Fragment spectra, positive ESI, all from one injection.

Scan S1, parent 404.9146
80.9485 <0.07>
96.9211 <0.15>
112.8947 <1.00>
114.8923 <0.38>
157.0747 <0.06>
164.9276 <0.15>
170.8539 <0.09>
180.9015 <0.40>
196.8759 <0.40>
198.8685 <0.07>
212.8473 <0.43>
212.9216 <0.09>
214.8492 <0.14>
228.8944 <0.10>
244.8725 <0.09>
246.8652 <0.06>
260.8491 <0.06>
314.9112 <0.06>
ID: Likely inorganic or metal-containing ion. Confidence 0.65. RT 13 s.

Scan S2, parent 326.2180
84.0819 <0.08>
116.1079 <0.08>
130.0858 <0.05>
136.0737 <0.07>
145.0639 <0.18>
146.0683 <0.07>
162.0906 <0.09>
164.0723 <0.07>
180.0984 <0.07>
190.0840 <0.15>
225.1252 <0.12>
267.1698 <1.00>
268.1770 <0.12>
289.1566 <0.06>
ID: No confident formula. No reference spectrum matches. RT 47 s.

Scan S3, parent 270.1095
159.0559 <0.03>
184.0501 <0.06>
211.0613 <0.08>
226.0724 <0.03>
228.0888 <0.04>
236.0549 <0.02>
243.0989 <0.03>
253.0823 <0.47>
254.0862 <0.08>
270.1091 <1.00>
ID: Tentatively 4-(2,4,7-triaminopteridin-6-yl)phenol, Nc1nc(N)c2nc(-c3ccc(O)cc3)c(N)nc2n1 (C12H11N7O, [M+H]+). Class: Pteridines and derivatives. Confidence 0.54. RT 134 s.
Possible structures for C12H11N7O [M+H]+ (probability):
  0.54 4-(2,4,7-triaminopteridin-6-yl)phenol, Nc1nc(N)c2nc(-c3ccc(O)cc3)c(N)nc2n1
  0.03 Nc1nc(N)c2nc(-c3cccc(O)c3)c(N)nc2n1 (in silico)
  0.43 other
Fragment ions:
  184.0501 C10H6N3O+
  211.0613 C11H7N4O+
  226.0724 C11H8N5O+
  243.0989 C11H11N6O+
  253.0823 C12H9N6O+
  270.1091 precursor

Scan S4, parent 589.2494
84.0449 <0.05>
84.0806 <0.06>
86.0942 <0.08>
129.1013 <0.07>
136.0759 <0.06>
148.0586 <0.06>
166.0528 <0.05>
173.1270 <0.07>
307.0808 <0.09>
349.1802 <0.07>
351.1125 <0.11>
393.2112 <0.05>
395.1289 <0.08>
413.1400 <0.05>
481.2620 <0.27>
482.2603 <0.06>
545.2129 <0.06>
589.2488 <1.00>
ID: Small ions: 136.0759 C8H10NO+, 84.0806 C5H10N+. No confident formula. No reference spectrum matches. RT 178 s.

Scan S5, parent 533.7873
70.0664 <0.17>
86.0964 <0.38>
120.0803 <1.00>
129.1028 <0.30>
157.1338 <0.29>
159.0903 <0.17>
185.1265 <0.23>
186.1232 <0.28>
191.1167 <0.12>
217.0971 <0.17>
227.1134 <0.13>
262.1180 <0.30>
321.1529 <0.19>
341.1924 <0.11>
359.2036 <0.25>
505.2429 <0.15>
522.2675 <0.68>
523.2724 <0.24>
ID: Small ions: 120.0803 C8H10N+, 86.0964 C5H12N+. No confident formula. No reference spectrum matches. RT 207 s.

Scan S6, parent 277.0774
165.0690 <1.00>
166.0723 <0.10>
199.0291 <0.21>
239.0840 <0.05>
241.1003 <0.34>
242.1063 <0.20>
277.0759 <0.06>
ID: Precursor loses HCl to 241.1003, C6H6 to 199.0291. Tentative formulas, best first: C19H14Cl+, score 0.12. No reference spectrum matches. RT 287 s.

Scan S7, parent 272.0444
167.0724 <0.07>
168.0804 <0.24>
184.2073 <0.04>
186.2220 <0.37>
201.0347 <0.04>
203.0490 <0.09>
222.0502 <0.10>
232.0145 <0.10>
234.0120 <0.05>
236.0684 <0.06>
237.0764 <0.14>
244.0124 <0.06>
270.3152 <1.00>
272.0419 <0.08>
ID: Best ion formula, uncertain: C13H10ClF3N+. Some main peaks are unassigned, so the spectrum may be mixed. RT 360 s.

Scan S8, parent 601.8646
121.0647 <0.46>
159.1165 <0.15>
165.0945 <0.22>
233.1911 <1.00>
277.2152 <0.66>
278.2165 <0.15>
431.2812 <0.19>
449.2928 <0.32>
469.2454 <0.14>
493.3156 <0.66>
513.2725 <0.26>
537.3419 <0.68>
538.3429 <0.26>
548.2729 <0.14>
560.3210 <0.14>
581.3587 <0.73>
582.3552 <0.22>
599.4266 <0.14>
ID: Small ions: 159.1165 C12H15+, 121.0647 C8H9O+. No confident formula. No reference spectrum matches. RT 543 s.

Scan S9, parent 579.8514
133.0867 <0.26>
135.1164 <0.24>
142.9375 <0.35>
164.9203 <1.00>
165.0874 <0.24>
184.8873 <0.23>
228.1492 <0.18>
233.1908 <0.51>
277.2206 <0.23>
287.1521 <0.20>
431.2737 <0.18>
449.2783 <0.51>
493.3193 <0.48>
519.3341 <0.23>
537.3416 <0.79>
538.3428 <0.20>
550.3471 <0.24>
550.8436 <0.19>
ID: Small ions: 135.1164 C10H15+. No confident formula. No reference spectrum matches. RT 544 s.

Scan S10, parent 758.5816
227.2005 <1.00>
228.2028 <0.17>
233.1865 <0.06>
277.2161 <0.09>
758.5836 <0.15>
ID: Likely CCCCCCCCCCCC(=O)OCCOCCOCCOCCOCCOCCOCCOCCOc1ccc(CCCCCCCC)cc1 or a close isomer (C42H76O10, [M+NH4]+). Class: Benzene and substituted derivatives. Confidence 0.77. RT 569 s.
Possible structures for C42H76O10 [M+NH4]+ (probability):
  0.77 CCCCCCCCCCCC(=O)OCCOCCOCCOCCOCCOCCOCCOCCOc1ccc(CCCCCCCC)cc1
  0.23 other
Fragment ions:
  227.2005 C14H27O2+
  277.2161 C18H29O2+
  758.5836 precursor

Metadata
Organism or sample type: Homo sapiens
Mass spectrometer: maXis
Preparation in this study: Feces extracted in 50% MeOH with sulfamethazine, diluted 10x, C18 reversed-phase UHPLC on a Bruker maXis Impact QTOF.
Method: C18 RP-UHPLC, Bruker maXis Impact
Material: feces
Clinical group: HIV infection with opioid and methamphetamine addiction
Treatment: with buffer
Extract: 50% methanol
Project: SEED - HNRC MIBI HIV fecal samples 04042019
